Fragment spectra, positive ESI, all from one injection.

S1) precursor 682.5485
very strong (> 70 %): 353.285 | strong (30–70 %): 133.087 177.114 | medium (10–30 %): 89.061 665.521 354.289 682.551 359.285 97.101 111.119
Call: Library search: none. No formula scored well. Low-mass fragments fit 133.087 C6H13O3+, 97.101 C7H13+, 89.061 C4H9O2+. Elutes at 8.9 min.

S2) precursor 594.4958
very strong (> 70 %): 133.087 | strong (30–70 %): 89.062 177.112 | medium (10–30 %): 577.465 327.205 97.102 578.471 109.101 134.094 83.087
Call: Tentatively CCCCCCCCC=CCCCCCCCCOCCOCCOCCOCCOCCOCCOCCO or a related isomer (C32H64O8, [M+NH4]+). Likely class: Organooxygen compounds. Elutes at 9.0 min.
Candidates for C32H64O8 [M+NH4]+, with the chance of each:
  CCCCCCCCC=CCCCCCCCCOCCOCCOCCOCCOCCOCCOCCO (0.53)
  none of these (0.47)
Peak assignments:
  109.101 C8H13+
  97.102 C7H13+

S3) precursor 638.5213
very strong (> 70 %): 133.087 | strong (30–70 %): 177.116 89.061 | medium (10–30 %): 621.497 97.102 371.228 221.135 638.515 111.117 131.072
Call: Best ion formula, uncertain: C34H72NO9+. Elutes at 9.0 min.
Peak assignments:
  621.497 C34H69O9+ (loss of NH3)
  177.116 C11H15NO+•
  131.072 C6H11O3+
  111.117 C8H15+
  97.102 C7H13+

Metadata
Source given for the study: food metagenome
Acquired on: maXis
Preparation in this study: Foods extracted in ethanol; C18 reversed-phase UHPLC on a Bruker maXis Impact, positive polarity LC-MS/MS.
Run details: method: C18 RP-UHPLC, positive mode, maXis Impact; dose: 10x dilution; material: food; extract: ethanol
Project: FOOD Project - Plate 1
